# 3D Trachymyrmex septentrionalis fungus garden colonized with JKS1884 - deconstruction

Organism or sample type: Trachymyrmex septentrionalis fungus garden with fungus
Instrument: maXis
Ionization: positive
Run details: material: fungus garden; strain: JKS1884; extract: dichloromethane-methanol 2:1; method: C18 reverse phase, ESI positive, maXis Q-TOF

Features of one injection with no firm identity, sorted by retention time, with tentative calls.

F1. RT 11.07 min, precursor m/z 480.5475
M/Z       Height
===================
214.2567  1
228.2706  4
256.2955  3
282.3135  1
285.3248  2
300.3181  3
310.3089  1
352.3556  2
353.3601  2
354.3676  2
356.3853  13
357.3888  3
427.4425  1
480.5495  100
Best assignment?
Tentative composition C33H70N+. A better scan would help confirm this.

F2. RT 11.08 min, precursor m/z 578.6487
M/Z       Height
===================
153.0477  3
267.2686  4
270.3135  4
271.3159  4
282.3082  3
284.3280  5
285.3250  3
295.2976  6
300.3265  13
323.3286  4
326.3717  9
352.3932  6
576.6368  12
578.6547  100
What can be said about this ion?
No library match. No confident formula.

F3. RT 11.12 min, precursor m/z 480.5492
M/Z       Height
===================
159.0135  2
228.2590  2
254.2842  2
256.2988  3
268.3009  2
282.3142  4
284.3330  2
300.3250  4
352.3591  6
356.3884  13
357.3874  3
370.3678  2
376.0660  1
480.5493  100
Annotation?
Tentative composition C33H70N+. A better scan would help confirm this.

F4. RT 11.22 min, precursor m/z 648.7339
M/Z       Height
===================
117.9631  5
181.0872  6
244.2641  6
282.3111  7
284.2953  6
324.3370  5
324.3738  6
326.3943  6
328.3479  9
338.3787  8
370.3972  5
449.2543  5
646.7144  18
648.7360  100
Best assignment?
Tentative composition C45H94N+. A better scan would help confirm this.

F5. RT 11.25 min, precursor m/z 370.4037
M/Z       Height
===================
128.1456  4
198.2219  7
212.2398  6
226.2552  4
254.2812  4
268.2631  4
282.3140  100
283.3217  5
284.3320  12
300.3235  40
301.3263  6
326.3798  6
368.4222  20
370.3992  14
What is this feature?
The ion is C24H52NO+. A better scan would help confirm this.

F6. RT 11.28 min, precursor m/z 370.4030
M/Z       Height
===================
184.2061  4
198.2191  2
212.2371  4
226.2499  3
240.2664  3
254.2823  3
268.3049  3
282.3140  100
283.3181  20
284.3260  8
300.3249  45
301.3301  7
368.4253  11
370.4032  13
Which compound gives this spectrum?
Tentative composition C24H52NO+. A better scan would help confirm this.

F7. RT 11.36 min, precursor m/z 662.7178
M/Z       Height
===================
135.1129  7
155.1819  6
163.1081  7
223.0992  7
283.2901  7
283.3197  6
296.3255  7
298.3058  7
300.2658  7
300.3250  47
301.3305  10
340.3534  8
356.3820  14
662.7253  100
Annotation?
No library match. No confident formula. Small ions: 163.1081 C6H15N2O3+, 135.1129 C5H15N2O2+.

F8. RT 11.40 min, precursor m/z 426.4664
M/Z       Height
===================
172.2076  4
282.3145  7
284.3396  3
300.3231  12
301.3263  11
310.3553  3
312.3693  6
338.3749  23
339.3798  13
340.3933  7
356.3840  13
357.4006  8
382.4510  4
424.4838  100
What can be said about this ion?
Tentative composition C28H60NO+. A better scan would help confirm this. Some main peaks are unassigned, so the spectrum may be mixed.

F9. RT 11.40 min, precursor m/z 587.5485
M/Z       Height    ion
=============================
133.9717  4
181.1064  2
243.0809  1
251.2353  2         C15H32NaO+
282.3173  4         C19H40N+
284.3211  2
311.3055  2         C19H39N2O+
340.3954  6         C23H50N+
347.1996  2
356.3875  2         C23H50NO+
409.2235  2
585.6276  2
587.5468  100       C36H72N2NaO2+ (precursor)
What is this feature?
[M+Na]+ of C36H72N2O2; a weak lead is N-[2-(hexadecanoylamino)ethyl]octadecanamide, CCCCCCCCCCCCCCCCCC(=O)NCCNC(=O)CCCCCCCCCCCCCCC or something close to it. This ion alone may not settle the call. Confidence 0.68.

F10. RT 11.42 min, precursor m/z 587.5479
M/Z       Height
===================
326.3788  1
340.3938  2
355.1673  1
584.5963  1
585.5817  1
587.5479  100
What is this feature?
The ion is C36H72N2NaO2+. This ion alone may not settle the call.

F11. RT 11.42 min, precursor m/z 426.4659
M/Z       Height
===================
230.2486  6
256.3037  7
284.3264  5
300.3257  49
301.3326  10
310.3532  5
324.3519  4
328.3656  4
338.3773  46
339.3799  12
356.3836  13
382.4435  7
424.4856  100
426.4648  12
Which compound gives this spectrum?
Tentative composition C28H60NO+. A better scan would help confirm this.

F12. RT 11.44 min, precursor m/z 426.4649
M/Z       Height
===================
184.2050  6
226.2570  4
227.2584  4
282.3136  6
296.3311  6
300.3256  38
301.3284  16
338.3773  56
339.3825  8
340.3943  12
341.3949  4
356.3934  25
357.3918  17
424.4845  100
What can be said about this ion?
Tentative composition C28H60NO+. A better scan would help confirm this. Some main peaks are unassigned, so the spectrum may be mixed.

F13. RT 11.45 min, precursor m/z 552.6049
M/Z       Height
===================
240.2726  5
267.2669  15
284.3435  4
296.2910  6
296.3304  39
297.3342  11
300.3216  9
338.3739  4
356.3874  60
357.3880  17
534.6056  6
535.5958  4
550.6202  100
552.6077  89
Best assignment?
Tentative composition C37H78NO+.

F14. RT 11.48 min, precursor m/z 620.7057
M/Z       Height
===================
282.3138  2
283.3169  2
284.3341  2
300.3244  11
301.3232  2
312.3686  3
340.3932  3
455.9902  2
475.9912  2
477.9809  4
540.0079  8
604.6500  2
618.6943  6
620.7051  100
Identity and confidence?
Reads as inorganic or metal-containing ion. A better scan would help confirm this. Confidence 0.78.

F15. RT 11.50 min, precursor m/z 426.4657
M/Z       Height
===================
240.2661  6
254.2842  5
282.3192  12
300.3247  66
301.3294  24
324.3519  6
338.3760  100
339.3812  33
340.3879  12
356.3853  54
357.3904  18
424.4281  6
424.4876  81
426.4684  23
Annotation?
Tentative composition C28H60NO+. A better scan would help confirm this.
